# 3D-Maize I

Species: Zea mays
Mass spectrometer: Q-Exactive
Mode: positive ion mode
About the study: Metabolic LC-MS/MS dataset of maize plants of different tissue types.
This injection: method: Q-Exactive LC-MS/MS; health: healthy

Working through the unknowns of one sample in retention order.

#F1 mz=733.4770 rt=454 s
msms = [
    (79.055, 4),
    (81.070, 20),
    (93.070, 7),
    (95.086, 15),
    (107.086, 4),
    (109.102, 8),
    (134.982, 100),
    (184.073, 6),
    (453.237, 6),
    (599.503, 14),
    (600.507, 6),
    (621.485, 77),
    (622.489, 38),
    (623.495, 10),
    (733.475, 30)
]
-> [M+Na]+ of C40H71O8P; a weak lead is CCCCCC=CCC=CCCCCCCCC(=O)OCC(COP(=O)(O)OC)OC(=O)CCCCCCCC=CCC=CCCCCC or something close to it. This scan alone may not settle the call.
Fragment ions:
  733.475 C40H71NaO8P+ precursor
  134.982 CH5NaO4P+
  109.102 C8H13+
  107.086 C8H11+
  95.086 C7H11+
  93.070 C7H9+
  81.070 C6H9+
  79.055 C6H7+
Ranked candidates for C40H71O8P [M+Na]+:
  58% CCCCCC=CCC=CCCCCCCCC(=O)OCC(COP(=O)(O)OC)OC(=O)CCCCCCCC=CCC=CCCCCC
  3% CCC=CCC=CCC=CCCCCCCCCCC(=O)OC(COC(=O)CCCCCCCC=CCCCCCC)COP(=O)(O)OC
  39% something else

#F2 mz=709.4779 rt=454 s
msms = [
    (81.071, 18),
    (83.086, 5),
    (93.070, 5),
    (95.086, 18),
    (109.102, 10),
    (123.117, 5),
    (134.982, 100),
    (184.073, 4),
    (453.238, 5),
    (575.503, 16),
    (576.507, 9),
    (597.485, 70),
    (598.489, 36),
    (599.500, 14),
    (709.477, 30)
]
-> [M+Na]+ of C38H71O8P; a weak lead is CCCCCC=CCC=CCCCCCCCCCC(=O)OC(COC(=O)CCCCCCCCCCCCC)COP(=O)(O)OC or something close to it. Class: Glycerophospholipids.
Fragment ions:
  709.477 C38H71NaO8P+ precursor
  453.238 C22H39NaO6P+
  134.982 CH5NaO4P+
  123.117 C9H15+
  109.102 C8H13+
  95.086 C7H11+
  93.070 C7H9+
  83.086 C6H11+
  81.071 C6H9+
Ranked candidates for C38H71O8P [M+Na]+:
  21% CCCCCC=CCC=CCCCCCCCC(=O)OC(COC(=O)CCCCCCCCCCCCCCC)COP(=O)(O)OC
  4% CCCC=CCC=CCCCCCCCC(=O)OC(COC(=O)CCCCCCCCCCCCCCCCC)COP(=O)(O)OC
  3% CCCCCC=CCC=CCCCCCCCCCC(=O)OC(COC(=O)CCCCCCCCCCCCC)COP(=O)(O)OC
  3% CCCCCCC=CCC=CCCCCCCCC(=O)OC(COC(=O)CCCCCCCCCCCCCC)COP(=O)(O)OC
  69% something else

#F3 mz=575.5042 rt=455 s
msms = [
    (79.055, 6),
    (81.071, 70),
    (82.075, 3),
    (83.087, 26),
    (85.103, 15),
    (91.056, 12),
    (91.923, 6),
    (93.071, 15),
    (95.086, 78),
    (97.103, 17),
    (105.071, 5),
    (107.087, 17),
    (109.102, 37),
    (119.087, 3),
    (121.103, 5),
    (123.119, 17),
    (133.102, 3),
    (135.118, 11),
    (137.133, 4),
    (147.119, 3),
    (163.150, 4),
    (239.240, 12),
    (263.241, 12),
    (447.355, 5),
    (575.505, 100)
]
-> Small ions: 137.133 C10H17+, 109.102 C8H13+, 95.086 C7H11+.

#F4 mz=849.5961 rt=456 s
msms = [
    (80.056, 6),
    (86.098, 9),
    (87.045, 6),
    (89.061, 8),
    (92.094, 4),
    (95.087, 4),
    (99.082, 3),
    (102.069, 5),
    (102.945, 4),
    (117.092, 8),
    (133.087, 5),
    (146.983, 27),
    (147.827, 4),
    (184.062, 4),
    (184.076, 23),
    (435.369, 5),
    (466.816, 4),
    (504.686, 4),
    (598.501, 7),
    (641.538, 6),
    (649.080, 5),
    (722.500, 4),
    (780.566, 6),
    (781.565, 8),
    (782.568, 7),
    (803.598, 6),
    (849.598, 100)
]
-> Best ion formula, uncertain: C44H86N2O11P+.

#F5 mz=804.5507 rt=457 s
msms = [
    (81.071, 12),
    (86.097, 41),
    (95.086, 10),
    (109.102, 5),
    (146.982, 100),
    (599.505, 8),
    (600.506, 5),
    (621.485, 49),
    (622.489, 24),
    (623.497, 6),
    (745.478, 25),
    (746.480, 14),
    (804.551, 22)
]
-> A weak lead: PC 36:4, C44H80NO8P, [M+Na]+.
Fragment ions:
  804.551 C44H80NNaO8P+ precursor
  745.478 C41H71NaO8P+ loss of C3H9N
  146.982 C2H5NaO4P+
  109.102 C8H13+
  95.086 C7H11+
  86.097 C5H12N+
  81.071 C6H9+

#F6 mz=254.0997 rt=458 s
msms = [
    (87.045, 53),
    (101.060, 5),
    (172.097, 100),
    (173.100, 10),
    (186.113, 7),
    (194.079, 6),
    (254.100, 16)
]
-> [M+Na]+ of C10H17NO5; best candidate, uncertain: 2-[acetyl(2-acetyloxyethyl)amino]ethyl acetate, CC(=O)OCCN(CCOC(C)=O)C(C)=O. Class: Carboxylic acids and derivatives.
Fragment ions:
  254.100 C10H17NNaO5+ precursor
  194.079 C8H13NNaO3+ loss of C2H4O2
  186.113 C9H16NO3+ loss of CHNaO2
  172.097 C8H14NO3+ loss of C2H3NaO2
  101.060 C5H9O2+
  87.045 C4H7O2+
Ranked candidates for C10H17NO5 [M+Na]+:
  65% 2-[acetyl(2-acetyloxyethyl)amino]ethyl acetate, CC(=O)OCCN(CCOC(C)=O)C(C)=O
  35% something else

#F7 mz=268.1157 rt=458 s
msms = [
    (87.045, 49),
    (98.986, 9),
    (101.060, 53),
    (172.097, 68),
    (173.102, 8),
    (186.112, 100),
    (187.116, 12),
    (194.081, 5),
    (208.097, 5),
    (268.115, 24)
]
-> Ion C11H19NNaO5+, likely [M+Na]+ of C11H19NO5; structure open. Class: Carboxylic acids and derivatives. Another ion of the same compound would help confirm this.
Fragment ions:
  268.115 C11H19NNaO5+ precursor
  208.097 C11H14NO3+ loss of H5NaO2
  194.081 C10H12NO3+ loss of CH7NaO2
  186.112 C9H16NO3+ loss of C2H3NaO2
  172.097 C8H14NO3+ loss of C3H5NaO2
  101.060 C5H9O2+
  87.045 C4H7O2+

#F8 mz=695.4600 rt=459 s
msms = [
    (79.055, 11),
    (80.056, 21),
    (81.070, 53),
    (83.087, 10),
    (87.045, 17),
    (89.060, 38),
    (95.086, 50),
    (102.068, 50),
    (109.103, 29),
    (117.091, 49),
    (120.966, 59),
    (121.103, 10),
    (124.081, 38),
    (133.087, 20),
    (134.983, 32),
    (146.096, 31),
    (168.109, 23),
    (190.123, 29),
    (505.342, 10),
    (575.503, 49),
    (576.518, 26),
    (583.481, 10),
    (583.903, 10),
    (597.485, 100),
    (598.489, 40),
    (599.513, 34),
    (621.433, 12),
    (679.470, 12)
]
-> Ion C37H69NaO8P+, likely [M+Na]+ of C37H69O8P; structure open.

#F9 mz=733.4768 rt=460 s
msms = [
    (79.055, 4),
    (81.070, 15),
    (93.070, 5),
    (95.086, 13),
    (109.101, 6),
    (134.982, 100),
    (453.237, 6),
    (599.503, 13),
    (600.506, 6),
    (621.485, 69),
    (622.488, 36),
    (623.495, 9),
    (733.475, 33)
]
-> [M+Na]+ of C40H71O8P; a weak lead is CCCCCC=CCC=CCCCCCCCC(=O)OCC(COP(=O)(O)OC)OC(=O)CCCCCCCC=CCC=CCCCCC or something close to it. This scan alone may not settle the call.
Fragment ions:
  733.475 C40H71NaO8P+ precursor
  453.237 C22H39NaO6P+
  134.982 CH5NaO4P+
  109.101 C8H13+
  95.086 C7H11+
  93.070 C7H9+
  81.070 C6H9+
  79.055 C6H7+
Ranked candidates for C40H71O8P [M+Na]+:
  57% CCCCCC=CCC=CCCCCCCCC(=O)OCC(COP(=O)(O)OC)OC(=O)CCCCCCCC=CCC=CCCCCC
  3% CCC=CCC=CCC=CCCCCCCCCCC(=O)OC(COC(=O)CCCCCCCC=CCCCCCC)COP(=O)(O)OC
  40% something else

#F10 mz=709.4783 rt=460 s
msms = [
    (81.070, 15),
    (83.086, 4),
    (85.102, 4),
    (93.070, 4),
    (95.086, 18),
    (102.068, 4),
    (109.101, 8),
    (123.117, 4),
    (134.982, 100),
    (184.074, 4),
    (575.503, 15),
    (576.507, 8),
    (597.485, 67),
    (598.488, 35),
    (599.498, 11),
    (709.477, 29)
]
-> [M+Na]+ of C38H71O8P; a weak lead is CCCCCC=CCC=CCCCCCCCCCC(=O)OC(COC(=O)CCCCCCCCCCCCC)COP(=O)(O)OC or something close to it. Class: Glycerophospholipids.
Fragment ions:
  709.477 C38H71NaO8P+ precursor
  134.982 CH5NaO4P+
  123.117 C9H15+
  109.101 C8H13+
  95.086 C7H11+
  93.070 C7H9+
  85.102 C6H13+
  83.086 C6H11+
  81.070 C6H9+
Ranked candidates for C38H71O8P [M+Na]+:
  21% CCCCCC=CCC=CCCCCCCCC(=O)OC(COC(=O)CCCCCCCCCCCCCCC)COP(=O)(O)OC
  4% CCCC=CCC=CCCCCCCCC(=O)OC(COC(=O)CCCCCCCCCCCCCCCCC)COP(=O)(O)OC
  3% CCCCCC=CCC=CCCCCCCCCCC(=O)OC(COC(=O)CCCCCCCCCCCCC)COP(=O)(O)OC
  3% CCCCCCC=CCC=CCCCCCCCC(=O)OC(COC(=O)CCCCCCCCCCCCCC)COP(=O)(O)OC
  69% something else

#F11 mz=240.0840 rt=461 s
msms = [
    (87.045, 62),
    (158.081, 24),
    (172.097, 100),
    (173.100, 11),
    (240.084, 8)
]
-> Ion C9H15NNaO5+, likely [M+Na]+ of C9H15NO5; structure open. Class: Carboxylic acids and derivatives. Another ion of the same compound would help confirm this.
Fragment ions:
  240.084 C9H15NNaO5+ precursor
  172.097 C8H14NO3+ loss of CHNaO2
  158.081 C7H12NO3+ loss of C2H3NaO2
  87.045 C4H7O2+

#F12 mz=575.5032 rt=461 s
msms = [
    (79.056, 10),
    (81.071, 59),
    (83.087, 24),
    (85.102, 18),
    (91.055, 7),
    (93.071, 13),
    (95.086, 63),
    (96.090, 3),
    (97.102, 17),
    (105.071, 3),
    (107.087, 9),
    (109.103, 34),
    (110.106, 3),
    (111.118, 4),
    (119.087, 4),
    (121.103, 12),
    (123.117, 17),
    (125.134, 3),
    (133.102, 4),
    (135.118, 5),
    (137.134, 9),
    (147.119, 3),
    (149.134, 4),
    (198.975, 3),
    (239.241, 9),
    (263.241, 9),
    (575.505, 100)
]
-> Best ion formula, uncertain: C37H67O4+. This spectrum alone may not be enough to confirm it.
Fragment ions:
  575.505 C37H67O4+ precursor
  135.118 C10H15+
  133.102 C10H13+
  123.117 C9H15+
  119.087 C9H11+
  111.118 C8H15+
  105.071 C8H9+
  97.102 C7H13+
  95.086 C7H11+
  91.055 C7H7+
  85.102 C6H13+
  81.071 C6H9+

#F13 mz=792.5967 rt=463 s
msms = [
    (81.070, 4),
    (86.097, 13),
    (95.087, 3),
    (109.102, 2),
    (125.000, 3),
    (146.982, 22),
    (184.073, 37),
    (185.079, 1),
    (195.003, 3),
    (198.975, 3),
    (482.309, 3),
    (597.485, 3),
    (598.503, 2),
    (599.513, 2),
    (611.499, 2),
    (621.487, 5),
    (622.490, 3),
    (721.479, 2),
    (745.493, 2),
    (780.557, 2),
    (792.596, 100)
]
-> Small ions: 86.097 C5H12N+, 81.070 C6H9+.

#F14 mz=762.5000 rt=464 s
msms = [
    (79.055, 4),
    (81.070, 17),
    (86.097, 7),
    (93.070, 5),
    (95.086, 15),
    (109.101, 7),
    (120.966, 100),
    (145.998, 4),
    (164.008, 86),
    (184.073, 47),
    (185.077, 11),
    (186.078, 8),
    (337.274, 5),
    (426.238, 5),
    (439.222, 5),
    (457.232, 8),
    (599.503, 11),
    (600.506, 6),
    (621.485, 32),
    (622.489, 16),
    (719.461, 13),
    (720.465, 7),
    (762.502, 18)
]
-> Mass differences fit C2H8NO4P to 621.485. Small ions: 109.101 C8H13+, 95.086 C7H11+, 93.070 C7H9+, 86.097 C5H12N+, 81.070 C6H9+.

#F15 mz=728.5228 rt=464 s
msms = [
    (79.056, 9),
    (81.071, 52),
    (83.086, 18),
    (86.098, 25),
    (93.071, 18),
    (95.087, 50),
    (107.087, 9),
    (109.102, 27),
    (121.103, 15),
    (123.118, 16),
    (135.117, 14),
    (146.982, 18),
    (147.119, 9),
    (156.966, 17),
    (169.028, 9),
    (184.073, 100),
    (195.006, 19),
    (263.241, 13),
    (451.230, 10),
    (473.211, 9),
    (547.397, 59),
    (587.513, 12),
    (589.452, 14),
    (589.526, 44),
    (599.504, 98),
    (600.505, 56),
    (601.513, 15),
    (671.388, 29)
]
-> Best ion formula, uncertain: C40H75NO8P+. This scan alone may not settle the call.
Fragment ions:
  599.504 C39H67O4+
  589.452 C39H59NO3+•
  195.006 C5H8O6P+
  184.073 C5H15NO4P+
  135.117 C10H15+
  109.102 C8H13+
  83.086 C6H11+
Ranked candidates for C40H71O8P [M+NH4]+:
  10% CCCCCC=CCC=CCCCCCCCC(=O)OCC(COP(=O)(O)OC)OC(=O)CCCCCCCC=CCC=CCCCCC
  90% something else

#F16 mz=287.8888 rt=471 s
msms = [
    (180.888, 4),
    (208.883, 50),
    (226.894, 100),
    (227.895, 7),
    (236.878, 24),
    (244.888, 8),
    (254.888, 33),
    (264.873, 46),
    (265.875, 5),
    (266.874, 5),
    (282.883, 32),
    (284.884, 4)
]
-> Likely inorganic or metal-containing ion.

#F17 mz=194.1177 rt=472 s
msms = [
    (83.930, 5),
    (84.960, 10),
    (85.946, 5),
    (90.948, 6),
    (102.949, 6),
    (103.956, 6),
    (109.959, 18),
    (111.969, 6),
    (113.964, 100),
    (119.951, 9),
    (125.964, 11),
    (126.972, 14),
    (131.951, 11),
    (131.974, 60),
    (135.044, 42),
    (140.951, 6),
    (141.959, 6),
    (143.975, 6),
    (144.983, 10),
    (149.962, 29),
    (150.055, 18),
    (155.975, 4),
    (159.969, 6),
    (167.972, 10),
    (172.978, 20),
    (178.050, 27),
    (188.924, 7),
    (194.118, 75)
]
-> Best ion formula, uncertain: C11H16NO2+. Some main peaks are unassigned, so the spectrum may be mixed.

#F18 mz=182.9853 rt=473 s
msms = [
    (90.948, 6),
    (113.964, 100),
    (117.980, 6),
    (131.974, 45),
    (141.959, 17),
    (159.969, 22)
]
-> Likely inorganic or metal-containing ion.

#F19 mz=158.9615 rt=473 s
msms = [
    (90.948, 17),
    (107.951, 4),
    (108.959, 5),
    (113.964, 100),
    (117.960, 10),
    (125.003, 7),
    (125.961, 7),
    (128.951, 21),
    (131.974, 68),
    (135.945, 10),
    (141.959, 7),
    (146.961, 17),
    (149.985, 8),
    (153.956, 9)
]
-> Likely inorganic or metal-containing ion.
